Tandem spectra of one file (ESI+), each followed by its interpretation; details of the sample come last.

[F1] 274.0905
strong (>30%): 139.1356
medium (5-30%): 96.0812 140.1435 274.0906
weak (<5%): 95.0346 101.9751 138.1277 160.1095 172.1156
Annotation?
Candidate ion formulas, none certain: C9H17NNaO7+ (score 0.08, explains 71%). By mass alone: 96.0812 C6H10N+. Observed at 5.8 min.

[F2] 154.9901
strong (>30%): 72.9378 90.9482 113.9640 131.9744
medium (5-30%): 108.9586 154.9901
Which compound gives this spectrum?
Reads as inorganic or metal-containing ion. Observed at 6.0 min.

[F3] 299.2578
strong (>30%): 57.0707 [C4H9+] 67.0550 [C5H7+] 69.0705 [C5H9+] 71.0862 [C5H11+] 81.0705 [C6H9+] 83.0860 [C6H11+] 93.0706 [C7H9+] 95.0860 [C7H11+] 97.1014 [C7H13+] 105.0702 [C8H9+] 107.0858 [C8H11+] 109.1012 [C8H13+] 119.0857 [C9H11+] 133.1013 [C10H13+] 141.1273 [C9H17O+] 147.1169 [C11H15+] 161.1319 197.1316 225.1636 253.1953 263.1999 281.1896
medium (5-30%): 121.1012 [C9H13+] 145.1010 [C11H13+] 149.0959 [C10H13O+] 157.1013 175.1111 271.2052
Identity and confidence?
Tentative composition C18H35O3+. Observed at 6.0 min.

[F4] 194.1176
strong (>30%): 135.0442 [C8H7O2+ loss of C3H9N] 194.1177 [C11H16NO2+ (precursor)]
medium (5-30%): 58.0659 [C3H8N+] 111.9687 129.9792
weak (<5%): 70.9426 88.9529 107.0494 [C7H7O+ loss of C4H9NO]
Best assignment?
Tentatively (4-carboxyphenyl)methyl-trimethylazanium, C[N+](C)(C)Cc1ccc(C(=O)O)cc1 (C11H16NO2, [M]+). Observed at 6.0 min.
Possible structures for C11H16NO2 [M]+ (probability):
- (4-carboxyphenyl)methyl-trimethylazanium, C[N+](C)(C)Cc1ccc(C(=O)O)cc1 57%
- (3-carboxyphenyl)methyl-trimethylazanium, C[N+](C)(C)Cc1cccc(C(=O)O)c1 6%
- none of these 37%

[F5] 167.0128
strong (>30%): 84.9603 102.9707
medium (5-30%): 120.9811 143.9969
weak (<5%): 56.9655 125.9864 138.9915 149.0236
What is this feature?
Reads as inorganic or metal-containing ion. Observed at 6.0 min.

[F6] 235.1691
strong (>30%): 235.1693 [C15H23O2+ (precursor)]
medium (5-30%): 57.0707 [C4H9+] 179.1067 [C11H15O2+ loss of C4H8]
weak (<5%): 67.0548 81.0704 [C6H9+] 93.0702 95.0861 [C7H11+] 109.1015 121.1013 123.0441 [C7H7O2+] 133.1009 135.1170 217.1953
Identity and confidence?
Likely 3,5-Ditert-butyl-4-hydroxybenzaldehyde, CC(C)(C)c1cc(C=O)cc(C(C)(C)C)c1O (C15H22O2, [M+H]+). Observed at 6.3 min.
Possible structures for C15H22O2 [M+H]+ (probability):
- 3,5-Ditert-butyl-4-hydroxybenzaldehyde, CC(C)(C)c1cc(C=O)cc(C(C)(C)C)c1O 88%
- 3,5-Di-tert-butylsalicylaldehyde, CC(C)(C)c1cc(C=O)c(O)c(C(C)(C)C)c1 6%
- none of these 6%

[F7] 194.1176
strong (>30%): 135.0442 [C8H7O2+ loss of C3H9N] 194.1176 [C11H16NO2+ (precursor)]
medium (5-30%): 58.0659 [C3H8N+] 111.9687 129.9791
weak (<5%): 70.9424 107.0496 [C7H7O+ loss of C4H9NO]
Which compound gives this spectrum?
Tentatively (4-carboxyphenyl)methyl-trimethylazanium, C[N+](C)(C)Cc1ccc(C(=O)O)cc1 (C11H16NO2, [M]+). Observed at 6.3 min.
Possible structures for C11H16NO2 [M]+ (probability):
- (4-carboxyphenyl)methyl-trimethylazanium, C[N+](C)(C)Cc1ccc(C(=O)O)cc1 58%
- (3-carboxyphenyl)methyl-trimethylazanium, C[N+](C)(C)Cc1cccc(C(=O)O)c1 6%
- none of these 36%

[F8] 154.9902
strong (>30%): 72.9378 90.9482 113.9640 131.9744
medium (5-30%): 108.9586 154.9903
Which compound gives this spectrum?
Reads as inorganic or metal-containing ion. Observed at 6.3 min.

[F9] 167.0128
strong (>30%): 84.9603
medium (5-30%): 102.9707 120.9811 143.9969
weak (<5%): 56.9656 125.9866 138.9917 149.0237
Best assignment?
Reads as inorganic or metal-containing ion. Observed at 6.3 min.

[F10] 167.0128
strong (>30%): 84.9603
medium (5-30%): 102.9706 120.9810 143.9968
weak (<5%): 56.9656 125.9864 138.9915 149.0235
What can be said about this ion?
Reads as inorganic or metal-containing ion. Observed at 6.7 min.

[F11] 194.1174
strong (>30%): 135.0441 [C8H7O2+ loss of C3H9N] 194.1176 [C11H16NO2+ (precursor)]
medium (5-30%): 58.0659 [C3H8N+] 111.9687 129.9791
weak (<5%): 70.9425 88.9528 107.0496 [C7H7O+ loss of C4H9NO] 171.0146
What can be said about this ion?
Tentative composition C11H16NO2+. This spectrum alone may not be enough to confirm it. Observed at 6.7 min.
Possible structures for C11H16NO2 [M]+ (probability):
- (4-carboxyphenyl)methyl-trimethylazanium, C[N+](C)(C)Cc1ccc(C(=O)O)cc1 41%
- (3-carboxyphenyl)methyl-trimethylazanium, C[N+](C)(C)Cc1cccc(C(=O)O)c1 4%
- none of these 55%

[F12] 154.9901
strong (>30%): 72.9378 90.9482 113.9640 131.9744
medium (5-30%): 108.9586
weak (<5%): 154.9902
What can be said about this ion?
Reads as inorganic or metal-containing ion. Observed at 6.7 min.

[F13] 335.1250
strong (>30%): 335.1250 [C19H20NaO4+ (precursor)]
medium (5-30%): 81.0706 [C6H9+] 95.0860 [C7H11+] 135.1171 [C10H15+] 294.2128
weak (<5%): 57.0706 [C4H9+] 83.0872 111.0802 [C7H11O+] 289.1676 320.1621
What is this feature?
Tentative composition C19H20NaO4+. Observed at 6.7 min.
Possible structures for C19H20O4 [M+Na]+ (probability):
- O=C1CC(O)CCCCc2ccc(cc2)Oc2cc1ccc2O 11%
- O=C1CCc2ccc(cc2)Oc2cc(ccc2O)CCC(O)C1 4%
- none of these 85%

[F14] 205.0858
strong (>30%): 113.9640 149.0234 [C8H5O3+ loss of C4H8]
medium (5-30%): 57.0707 [C4H9+] 131.9744 154.9904
weak (<5%): 72.9379 121.0288
Best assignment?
Likely Monobutyl phthalate, CCCCOC(=O)c1ccccc1C(=O)O (C12H14O4, [M+H-H2O]+). Observed at 6.8 min.
Possible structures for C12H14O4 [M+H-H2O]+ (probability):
- Monobutyl phthalate, CCCCOC(=O)c1ccccc1C(=O)O 74%
- none of these 26%

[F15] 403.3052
strong (>30%): 57.0707 [C4H9+] 69.0342 [C4H5O+] 71.0862 [C5H11+] 81.0341 [C5H5O+] 83.0498 [C5H7O+] 95.0860 [C7H11+] 111.0444 [C6H7O2+] 129.0548 [C6H9O3+]
medium (5-30%): 55.0550 [C4H7+] 57.0343 [C3H5O+] 61.0292 [C2H5O2+] 67.0549 [C5H7+] 69.0706 [C5H9+] 71.0500 [C4H7O+] 81.0705 [C6H9+] 83.0862 [C6H11+] 85.0290 [C4H5O2+] 85.1018 [C6H13+] 87.0447 [C4H7O2+] 91.0396 [C3H7O3+] 97.1017 [C7H13+] 99.0446 [C5H7O2+] 103.0396 [C4H7O3+] 109.1016 [C8H13+] 123.1171 [C9H15+] 147.0650 [C6H11O4+] 239.2369 [C16H31O+] 385.2959 [C22H41O5+ loss of H2O]
Best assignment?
Tentatively Span 40, CCCCCCCCCCCCCCCC(=O)OCC(O)C1OCC(O)C1O or a related isomer (C22H42O6, [M+H]+). Observed at 6.8 min.
Possible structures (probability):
- Span 40, CCCCCCCCCCCCCCCC(=O)OCC(O)C1OCC(O)C1O as [M+H]+ 66%
- CCCCCCCCCCCCCCCC(=O)OC(C(O)CO)C(O)C(O)CO as [M+H-H2O]+ 7%
- CCCCCCCCCCCCCCCC(=O)OC(CO)C(O)C(O)C(O)CO as [M+H-H2O]+ 6%
- 2,3,4,5,6-pentahydroxyhexyl hexadecanoate, CCCCCCCCCCCCCCCC(=O)OCC(O)C(O)C(O)C(O)CO as [M+H-H2O]+ 5%
- CCCCCCCCCCCCCCCC(=O)OC(CO)C1OCC(O)C1O as [M+H]+ 4%
- none of these 12%

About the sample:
Organism: Homo sapiens
MS platform: Q Exactive
This injection: clinical group: healthy; material: cerebrospinal fluid; method: C18 reverse phase, positive mode, Q Exactive; extract: methanol-water (4:1)
Data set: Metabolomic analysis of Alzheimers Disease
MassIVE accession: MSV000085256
